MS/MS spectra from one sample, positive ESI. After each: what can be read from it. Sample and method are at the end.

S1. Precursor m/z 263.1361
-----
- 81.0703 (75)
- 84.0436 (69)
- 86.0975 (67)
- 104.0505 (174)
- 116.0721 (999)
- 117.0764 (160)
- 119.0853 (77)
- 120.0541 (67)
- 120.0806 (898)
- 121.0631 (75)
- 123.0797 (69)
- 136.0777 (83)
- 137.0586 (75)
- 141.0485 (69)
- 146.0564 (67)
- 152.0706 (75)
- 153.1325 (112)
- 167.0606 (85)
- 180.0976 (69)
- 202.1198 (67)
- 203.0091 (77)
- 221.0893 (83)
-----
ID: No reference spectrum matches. Formula: undetermined. Small ions: 152.0706 C8H10NO2+, 120.0806 C8H10N+, 119.0853 C9H11+, 84.0436 C4H6NO+, 81.0703 C6H9+. Possible markers: 120.0806 (phenylalanine immonium). RT = 2.5 min

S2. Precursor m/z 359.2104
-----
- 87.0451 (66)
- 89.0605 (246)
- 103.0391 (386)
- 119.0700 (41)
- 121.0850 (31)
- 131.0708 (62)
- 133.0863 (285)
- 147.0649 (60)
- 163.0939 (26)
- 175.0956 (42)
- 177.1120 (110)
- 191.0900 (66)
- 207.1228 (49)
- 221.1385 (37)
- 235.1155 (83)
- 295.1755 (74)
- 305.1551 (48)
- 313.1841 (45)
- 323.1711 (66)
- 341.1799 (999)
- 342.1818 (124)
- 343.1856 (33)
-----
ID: Likely magnesium adduct ion: MgC17H35O4S+. RT = 2.5 min

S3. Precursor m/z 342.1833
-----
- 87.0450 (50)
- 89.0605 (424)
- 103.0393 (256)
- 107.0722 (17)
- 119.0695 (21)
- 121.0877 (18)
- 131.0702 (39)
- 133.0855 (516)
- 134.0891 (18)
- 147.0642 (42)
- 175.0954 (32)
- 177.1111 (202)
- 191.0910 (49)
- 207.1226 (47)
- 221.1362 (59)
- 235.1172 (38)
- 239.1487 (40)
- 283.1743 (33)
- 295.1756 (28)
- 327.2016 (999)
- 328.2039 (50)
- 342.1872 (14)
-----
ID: Likely magnesium adduct ion: MgC18H28N3S+. RT = 2.5 min

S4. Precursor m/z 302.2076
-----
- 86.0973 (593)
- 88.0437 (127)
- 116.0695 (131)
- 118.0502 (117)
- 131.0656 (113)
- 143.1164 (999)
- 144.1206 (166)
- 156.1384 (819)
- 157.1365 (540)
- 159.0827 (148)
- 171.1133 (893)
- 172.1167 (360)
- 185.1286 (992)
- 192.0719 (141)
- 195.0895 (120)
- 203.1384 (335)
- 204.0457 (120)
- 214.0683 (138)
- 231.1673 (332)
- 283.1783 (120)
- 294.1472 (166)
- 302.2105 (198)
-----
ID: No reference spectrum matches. Formula: undetermined. Small ions: 156.1384 C9H18NO+, 118.0502 C4H8NO3+, 116.0695 C5H10NO2+. RT = 2.6 min

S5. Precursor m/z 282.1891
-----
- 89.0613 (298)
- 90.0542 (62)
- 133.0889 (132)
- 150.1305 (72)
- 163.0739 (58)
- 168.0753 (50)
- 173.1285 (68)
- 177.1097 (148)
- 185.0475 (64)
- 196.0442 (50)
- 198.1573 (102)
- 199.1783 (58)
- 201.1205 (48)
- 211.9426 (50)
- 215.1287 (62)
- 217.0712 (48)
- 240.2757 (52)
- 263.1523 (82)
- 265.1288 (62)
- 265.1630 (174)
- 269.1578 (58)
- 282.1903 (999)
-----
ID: Best ion formula, uncertain: C12H28NO6+. A better scan would help confirm this. RT = 2.6 min

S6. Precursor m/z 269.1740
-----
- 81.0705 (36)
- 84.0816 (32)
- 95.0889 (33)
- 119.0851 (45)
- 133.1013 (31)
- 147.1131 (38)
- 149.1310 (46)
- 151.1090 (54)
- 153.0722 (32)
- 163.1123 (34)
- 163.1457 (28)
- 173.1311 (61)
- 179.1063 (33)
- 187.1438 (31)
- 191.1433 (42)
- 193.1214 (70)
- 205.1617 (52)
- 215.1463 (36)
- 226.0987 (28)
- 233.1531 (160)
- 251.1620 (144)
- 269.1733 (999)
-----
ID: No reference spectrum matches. Formula: undetermined. Precursor loses H2O to 251.1620, 2 H2O to 233.1531. Small ions: 133.1013 C10H13+, 119.0851 C9H11+, 81.0705 C6H9+. RT = 2.6 min

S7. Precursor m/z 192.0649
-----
- 128.0492 (89) "C9H6N+ (loss of CH2O2 + H2O)"
- 132.0442 (55) "C8H6NO+ from *C1C(O)=Nc2ccccc21"
- 146.0597 (999) "C9H8NO+ (loss of CH2O2)"
- 147.0629 (65)
- 174.0548 (296) "C10H8NO2+ (loss of H2O)"
- 175.0573 (14)
- 192.0647 (150) "C10H10NO3+ (precursor)"
-----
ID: Likely (2-oxo-2,3-dihydro-1H-indol-3-yl)acetic acid, O=C(O)CC1C(O)=Nc2ccccc21 (C10H9NO3, [M+H]+). Likely class: Indoles and derivatives. RT = 2.6 min.
Ranked candidates for C10H9NO3 [M+H]+: 78% (2-oxo-2,3-dihydro-1H-indol-3-yl)acetic acid, O=C(O)CC1C(O)=Nc2ccccc21; 3% 4-hydroxy-1,2-dihydroquinoline-2-carboxylic acid, O=C(O)C1C=C(O)c2ccccc2N1; 19% something else

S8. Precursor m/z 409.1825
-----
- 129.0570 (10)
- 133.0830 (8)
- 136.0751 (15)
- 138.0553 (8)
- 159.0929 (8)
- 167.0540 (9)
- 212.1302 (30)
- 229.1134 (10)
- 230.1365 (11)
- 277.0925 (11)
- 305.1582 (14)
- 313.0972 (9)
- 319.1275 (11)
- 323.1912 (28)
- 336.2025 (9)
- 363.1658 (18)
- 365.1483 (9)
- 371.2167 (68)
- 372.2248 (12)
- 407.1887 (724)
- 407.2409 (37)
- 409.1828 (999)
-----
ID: The ion is C16H34KO9+. This ion alone may not settle the call. RT = 2.6 min

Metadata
Source: Homo sapiens
MS platform: maXis impact HD
Sample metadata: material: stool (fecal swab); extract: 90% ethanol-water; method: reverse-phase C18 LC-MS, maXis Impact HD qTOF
Title: American Gut Phase 1 - Metabolomics
Keywords: human, stool, fecal, metabolome
Repository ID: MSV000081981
